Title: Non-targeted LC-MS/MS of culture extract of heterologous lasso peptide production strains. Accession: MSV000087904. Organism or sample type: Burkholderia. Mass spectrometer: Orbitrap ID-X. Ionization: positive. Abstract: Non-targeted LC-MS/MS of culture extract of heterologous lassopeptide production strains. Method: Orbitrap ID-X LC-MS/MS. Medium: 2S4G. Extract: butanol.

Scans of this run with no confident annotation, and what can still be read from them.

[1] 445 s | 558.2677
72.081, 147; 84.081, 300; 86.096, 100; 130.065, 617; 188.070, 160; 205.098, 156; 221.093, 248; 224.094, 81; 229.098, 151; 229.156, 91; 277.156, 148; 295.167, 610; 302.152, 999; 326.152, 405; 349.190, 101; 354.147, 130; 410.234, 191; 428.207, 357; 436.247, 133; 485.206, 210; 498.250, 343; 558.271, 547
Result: Low-mass fragments fit 130.065 C9H8N+, 86.096 C5H12N+, 84.081 C5H10N+, 72.081 C4H10N+.

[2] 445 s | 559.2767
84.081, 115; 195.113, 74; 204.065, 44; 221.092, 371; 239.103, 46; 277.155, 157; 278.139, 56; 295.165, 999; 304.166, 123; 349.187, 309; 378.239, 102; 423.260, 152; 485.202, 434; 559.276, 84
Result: Likely formula C28H38N4O8 ([M+H]+, ion C28H39N4O8+). (p = 0.86).
Fragment ions: m/z 84.081 C5H10N+ | m/z 195.113 C10H15N2O2+ | m/z 204.065 C11H10NO3+ | m/z 221.092 C11H13N2O3+ | m/z 239.103 C11H15N2O4+ | m/z 277.155 C15H21N2O3+ | m/z 278.139 C15H20NO4+ | m/z 295.165 C15H23N2O4+ | m/z 304.166 C16H22N3O3+ | m/z 378.239 C20H32N3O4+ | m/z 423.260 C21H35N4O5+ | m/z 485.202 C24H29N4O7+ | m/z 559.276 C28H39N4O8+ precursor

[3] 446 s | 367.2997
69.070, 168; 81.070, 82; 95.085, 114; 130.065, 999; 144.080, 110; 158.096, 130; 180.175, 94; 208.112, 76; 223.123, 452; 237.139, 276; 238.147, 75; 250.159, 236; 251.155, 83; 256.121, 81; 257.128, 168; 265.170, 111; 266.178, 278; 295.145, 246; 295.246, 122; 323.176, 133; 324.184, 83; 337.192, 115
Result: The ion is C26H39O+. Another ion of the same compound would help confirm this. Much of the strong signal is not assigned to this ion.

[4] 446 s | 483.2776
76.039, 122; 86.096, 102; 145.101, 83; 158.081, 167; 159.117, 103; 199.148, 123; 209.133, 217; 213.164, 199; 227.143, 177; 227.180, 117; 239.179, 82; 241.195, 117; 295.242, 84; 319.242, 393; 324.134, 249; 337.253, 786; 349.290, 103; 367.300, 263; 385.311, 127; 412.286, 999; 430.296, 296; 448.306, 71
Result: Low-mass fragments fit 159.117 C12H15+, 158.081 C7H12NO3+, 145.101 C11H13+, 86.096 C5H12N+, 76.039 C2H6NO2+.

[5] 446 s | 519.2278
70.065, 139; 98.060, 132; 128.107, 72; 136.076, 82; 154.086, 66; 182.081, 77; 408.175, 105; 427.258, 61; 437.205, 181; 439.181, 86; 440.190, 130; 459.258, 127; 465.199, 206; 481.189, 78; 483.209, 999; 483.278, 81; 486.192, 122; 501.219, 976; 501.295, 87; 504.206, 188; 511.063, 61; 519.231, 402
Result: Low-mass fragments fit 136.076 C8H10NO+, 128.107 C7H14NO+, 98.060 C5H8NO+, 70.065 C4H8N+.

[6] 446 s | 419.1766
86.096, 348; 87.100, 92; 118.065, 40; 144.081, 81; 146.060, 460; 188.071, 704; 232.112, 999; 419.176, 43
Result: Candidate ion formulas, none certain: C28H23N2O2+ (85% of fragment height). Low-mass fragments fit 144.081 C10H10N+, 86.096 C5H12N+.

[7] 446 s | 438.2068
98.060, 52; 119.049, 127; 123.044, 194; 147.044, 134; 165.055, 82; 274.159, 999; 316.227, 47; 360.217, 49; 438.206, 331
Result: Candidate ion formulas, none certain: C21H32N3O5S+ (100% of fragment height). Low-mass fragments fit 123.044 C7H7O2+, 98.060 C5H8NO+.

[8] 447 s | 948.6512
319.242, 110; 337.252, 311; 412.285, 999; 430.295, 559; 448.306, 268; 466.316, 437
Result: Tentatively glycocholic acid, CC(CCC(=O)NCC(=O)O)C1CCC2C3C(O)CC4CC(O)CCC4(C)C3CC(O)C12C (C26H43NO6, [2M+NH4]+). Class: Steroids and steroid derivatives. Another ion of the same compound would help confirm this. (p = 0.66).
Fragment ions: m/z 319.242 C24H31+ | m/z 337.252 C24H33O+ | m/z 412.285 C26H38NO3+ | m/z 430.295 C26H40NO4+ | m/z 448.306 C26H42NO5+ | m/z 466.316 C26H44NO6+

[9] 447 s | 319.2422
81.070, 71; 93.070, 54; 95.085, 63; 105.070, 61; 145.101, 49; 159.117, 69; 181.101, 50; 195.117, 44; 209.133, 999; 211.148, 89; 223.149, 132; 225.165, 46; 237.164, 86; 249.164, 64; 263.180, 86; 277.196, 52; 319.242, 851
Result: Tentative composition C24H31+. Another ion of the same compound would help confirm this. (p = 0.73).
Fragment ions: m/z 81.070 C6H9+ | m/z 93.070 C7H9+ | m/z 95.085 C7H11+ | m/z 105.070 C8H9+ | m/z 145.101 C11H13+ | m/z 159.117 C12H15+ | m/z 181.101 C14H13+ | m/z 195.117 C15H15+ | m/z 209.133 C16H17+ | m/z 211.148 C16H19+ | m/z 223.149 C17H19+ | m/z 225.165 C17H21+ | m/z 237.164 C18H21+ | m/z 249.164 C19H21+ | m/z 263.180 C20H23+ | m/z 277.196 C21H25+ | m/z 319.242 C24H31+ precursor

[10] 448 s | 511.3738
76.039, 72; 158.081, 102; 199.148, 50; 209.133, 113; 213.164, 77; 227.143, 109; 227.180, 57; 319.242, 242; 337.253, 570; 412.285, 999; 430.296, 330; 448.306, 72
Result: Likely formula C28H47NO6 ([M+NH4]+, ion C28H51N2O6+). Class: Steroids and steroid derivatives. (p = 0.83).
Fragment ions: m/z 76.039 C2H6NO2+ | m/z 158.081 C7H12NO3+ | m/z 199.148 C15H19+ | m/z 209.133 C16H17+ | m/z 213.164 C16H21+ | m/z 227.143 C16H19O+ | m/z 227.180 C17H23+ | m/z 412.285 C26H38NO3+ | m/z 430.296 C26H40NO4+ | m/z 448.306 C26H42NO5+
Ranked candidates for C28H47NO6 [M+NH4]+: 0.30 CCOC(=O)CNC(=O)CCC(C)C1CCC2C3C(O)CC4CC(O)CCC4(C)C3CC(O)C12C | 0.70 not listed

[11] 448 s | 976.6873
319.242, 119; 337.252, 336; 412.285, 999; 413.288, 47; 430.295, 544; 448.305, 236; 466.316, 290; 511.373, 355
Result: Likely Ala-CA, CC(NC(=O)CCC(C)C1CCC2C3C(O)CC4CC(O)CCC4(C)C3CC(O)C12C)C(=O)O or a close isomer (C27H45NO6, [2M+NH4]+). Class: Steroids and steroid derivatives. Another ion of the same compound would help confirm this. (p = 0.77).
Fragment ions: m/z 319.242 C24H31+ | m/z 337.252 C24H33O+ | m/z 412.285 C26H38NO3+ | m/z 430.295 C26H40NO4+ | m/z 448.305 C26H42NO5+ | m/z 466.316 C26H44NO6+ | m/z 511.373 C28H51N2O6+

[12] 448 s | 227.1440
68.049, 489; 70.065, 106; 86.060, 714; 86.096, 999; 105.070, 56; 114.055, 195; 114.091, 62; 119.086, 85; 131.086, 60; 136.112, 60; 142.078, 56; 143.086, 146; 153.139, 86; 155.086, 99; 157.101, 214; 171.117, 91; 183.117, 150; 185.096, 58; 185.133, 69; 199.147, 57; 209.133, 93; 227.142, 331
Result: Low-mass fragments fit 171.117 C13H15+, 157.101 C12H13+, 155.086 C12H11+, 153.139 C9H17N2+, 143.086 C11H11+, 131.086 C10H11+, 119.086 C9H11+, 105.070 C8H9+.

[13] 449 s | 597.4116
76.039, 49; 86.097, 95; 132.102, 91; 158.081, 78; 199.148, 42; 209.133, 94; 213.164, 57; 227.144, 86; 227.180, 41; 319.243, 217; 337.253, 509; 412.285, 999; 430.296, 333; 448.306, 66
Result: Low-mass fragments fit 158.081 C7H12NO3+, 132.102 C6H14NO2+, 86.097 C5H12N+.

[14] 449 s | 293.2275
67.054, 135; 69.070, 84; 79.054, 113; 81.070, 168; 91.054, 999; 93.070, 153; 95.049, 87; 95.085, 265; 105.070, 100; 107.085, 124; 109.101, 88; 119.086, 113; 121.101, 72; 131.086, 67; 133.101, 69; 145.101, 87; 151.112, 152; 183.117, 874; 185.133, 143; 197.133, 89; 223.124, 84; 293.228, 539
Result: Candidate ion formulas, none certain: C22H29+ (88% of fragment height). Under C22H29+: main product ions: 197.133 C15H17+, 185.133 C14H17+, 183.117 C14H15+, 145.101 C11H13+, 133.101 C10H13+, 131.086 C10H11+, 121.101 C9H13+, 119.086 C9H11+, 109.101 C8H13+, 107.085 C8H11+, 105.070 C8H9+, 95.085 C7H11+, 93.070 C7H9+, 91.054 C7H7+, 81.070 C6H9+, 79.054 C6H7+, 69.070 C5H9+, 67.054 C5H7+.

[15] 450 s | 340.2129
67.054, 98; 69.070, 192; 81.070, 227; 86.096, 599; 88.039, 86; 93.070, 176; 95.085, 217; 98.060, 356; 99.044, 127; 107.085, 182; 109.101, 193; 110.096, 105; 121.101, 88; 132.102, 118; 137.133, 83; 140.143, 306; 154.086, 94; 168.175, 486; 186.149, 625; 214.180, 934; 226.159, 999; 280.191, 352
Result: Tentative composition C18H30NO5+. (p = 0.71).
Fragment ions: m/z 67.054 C5H7+ | m/z 69.070 C5H9+ | m/z 81.070 C6H9+ | m/z 86.096 C5H12N+ | m/z 88.039 C3H6NO2+ | m/z 93.070 C7H9+ | m/z 95.085 C7H11+ | m/z 98.060 C5H8NO+ | m/z 99.044 C5H7O2+ | m/z 107.085 C8H11+ | m/z 109.101 C8H13+ | m/z 110.096 C7H12N+ | m/z 121.101 C9H13+ | m/z 132.102 C6H14NO2+ | m/z 137.133 C10H17+ | m/z 140.143 C9H18N+ | m/z 154.086 C8H12NO2+ | m/z 168.175 C11H22N+ | m/z 186.149 C10H20NO2+ | m/z 214.180 C12H24NO2+ | m/z 226.159 C16H20N+ | m/z 280.191 C16H26NO3+

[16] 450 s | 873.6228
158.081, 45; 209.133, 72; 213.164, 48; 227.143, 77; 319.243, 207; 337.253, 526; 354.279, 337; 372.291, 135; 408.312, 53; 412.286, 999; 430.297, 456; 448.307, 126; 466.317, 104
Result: Likely formula C50H81NO10 ([M+NH4]+, ion C50H85N2O10+). (p = 0.74).
Fragment ions: m/z 158.081 C7H12NO3+ | m/z 209.133 C16H17+ | m/z 213.164 C16H21+ | m/z 227.143 C16H19O+ | m/z 319.243 C24H31+ | m/z 337.253 C24H33O+ | m/z 354.279 C24H36NO+ | m/z 372.291 C24H38NO2+ | m/z 408.312 C24H42NO4+ | m/z 412.286 C26H38NO3+ | m/z 430.297 C26H40NO4+ | m/z 448.307 C26H42NO5+ | m/z 466.317 C26H44NO6+
Ranked candidates: 0.20 CC(CCC(=O)NCC(=O)OC1CCC2(C)C(C1)CC(O)C1C2CC(O)C2(C)C(C(C)CCC(=O)O)CCC12)C1CCC2C3C(O)CC4CC(O)CCC4(C)C3CC(O)C12C as [M+NH4]+ | 0.06 CC(CCC(=O)NC(O)C(O)NC(=O)CCC(C)C1CCC2C3C(O)CC4CC(O)CCC4(C)C3CC(O)C12C)C1CCC2C3C(O)CC4CC(O)CCC4(C)C3CC(O)C12C as [M+H]+ (in silico) | 0.05 CC(CCC(=O)OC1CCC2(C)C(C1)CC(O)C1C2CC(O)C2(C)C(C(C)CCC(=O)NCC(=O)O)CCC12)C1CCC2C3C(O)CC4CC(O)CCC4(C)C3CC(O)C12C as [M+NH4]+ | 0.69 not listed

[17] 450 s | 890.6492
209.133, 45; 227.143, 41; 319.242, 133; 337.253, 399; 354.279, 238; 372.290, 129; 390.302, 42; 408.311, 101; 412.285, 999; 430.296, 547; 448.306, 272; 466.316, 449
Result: Tentative composition C50H88N3O10+. Another ion of the same compound would help confirm this. (p = 0.67).
Fragment ions: m/z 209.133 C16H17+ | m/z 227.143 C16H19O+ | m/z 319.242 C24H31+ | m/z 337.253 C24H33O+ | m/z 354.279 C24H36NO+ | m/z 372.290 C24H38NO2+ | m/z 390.302 C24H40NO3+ | m/z 408.311 C24H42NO4+ | m/z 412.285 C26H38NO3+ | m/z 430.296 C26H40NO4+ | m/z 448.306 C26H42NO5+ | m/z 466.316 C26H44NO6+

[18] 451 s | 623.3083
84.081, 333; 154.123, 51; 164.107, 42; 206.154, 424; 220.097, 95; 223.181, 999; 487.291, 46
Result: Likely formula C33H42N4O8 ([M+H]+, ion C33H43N4O8+). Class: Benzene and substituted derivatives. (p = 0.85).
Fragment ions: m/z 84.081 C5H10N+ | m/z 154.123 C9H16NO+ | m/z 164.107 C10H14NO+ | m/z 206.154 C13H20NO+ | m/z 220.097 C12H14NO3+ | m/z 223.181 C13H23N2O+ | m/z 487.291 C26H39N4O5+

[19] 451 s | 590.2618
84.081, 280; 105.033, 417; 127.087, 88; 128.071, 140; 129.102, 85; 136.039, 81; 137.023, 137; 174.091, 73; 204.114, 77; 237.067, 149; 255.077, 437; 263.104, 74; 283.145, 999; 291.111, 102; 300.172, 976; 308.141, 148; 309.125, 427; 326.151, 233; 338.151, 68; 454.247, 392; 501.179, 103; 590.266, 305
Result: Low-mass fragments fit 129.102 C6H13N2O+, 128.071 C6H10NO2+, 127.087 C6H11N2O+, 84.081 C5H10N+.

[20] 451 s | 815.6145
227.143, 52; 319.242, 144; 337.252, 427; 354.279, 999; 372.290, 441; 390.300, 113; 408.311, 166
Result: Tentative composition C48H83N2O8+. Class: Steroids and steroid derivatives. (p = 0.87).
Fragment ions: m/z 227.143 C16H19O+ | m/z 319.242 C24H31+ | m/z 337.252 C24H33O+ | m/z 354.279 C24H36NO+ | m/z 372.290 C24H38NO2+ | m/z 390.300 C24H40NO3+ | m/z 408.311 C24H42NO4+
Ranked candidates: 0.30 CC(CCC(N)=O)C1CCC2C3C(O)CC4CC(O)CCC4(C)C3CC(O)C12C as [2M+H]+ | 0.03 CC(CCC(=O)NC1CCC2(C)C(C1)CC(O)C1C2CC(O)C2(C)C(C(C)CCC(=O)O)CCC12)C1CCC2C3C(O)CC4CC(O)CCC4(C)C3CC(O)C12C as [M+NH4]+ | 0.67 not listed

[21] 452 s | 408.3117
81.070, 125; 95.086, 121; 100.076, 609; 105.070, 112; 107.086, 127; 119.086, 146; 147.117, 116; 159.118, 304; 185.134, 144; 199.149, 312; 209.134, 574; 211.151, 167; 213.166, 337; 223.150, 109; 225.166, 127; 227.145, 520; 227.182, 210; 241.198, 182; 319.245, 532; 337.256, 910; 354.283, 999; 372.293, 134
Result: Low-mass fragments fit 147.117 C11H15+, 119.086 C9H11+, 107.086 C8H11+, 105.070 C8H9+, 100.076 C5H10NO+, 95.086 C7H11+, 81.070 C6H9+.

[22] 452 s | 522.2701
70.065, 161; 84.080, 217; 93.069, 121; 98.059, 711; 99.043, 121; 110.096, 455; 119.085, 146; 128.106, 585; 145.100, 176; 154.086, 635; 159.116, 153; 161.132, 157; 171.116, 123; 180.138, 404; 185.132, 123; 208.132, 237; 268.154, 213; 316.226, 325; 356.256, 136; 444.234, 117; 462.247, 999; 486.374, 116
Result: Likely formula C27H39NO9 ([M+H]+, ion C27H40NO9+). (p = 0.84).
Fragment ions: m/z 70.065 C4H8N+ | m/z 84.080 C5H10N+ | m/z 93.069 C7H9+ | m/z 98.059 C5H8NO+ | m/z 99.043 C5H7O2+ | m/z 110.096 C7H12N+ | m/z 119.085 C9H11+ | m/z 128.106 C7H14NO+ | m/z 145.100 C11H13+ | m/z 154.086 C8H12NO2+ | m/z 159.116 C12H15+ | m/z 161.132 C12H17+ | m/z 171.116 C13H15+ | m/z 180.138 C11H18NO+ | m/z 185.132 C14H17+ | m/z 208.132 C12H18NO2+ | m/z 268.154 C14H22NO4+ | m/z 316.226 C20H30NO2+ | m/z 444.234 C22H36O9+•
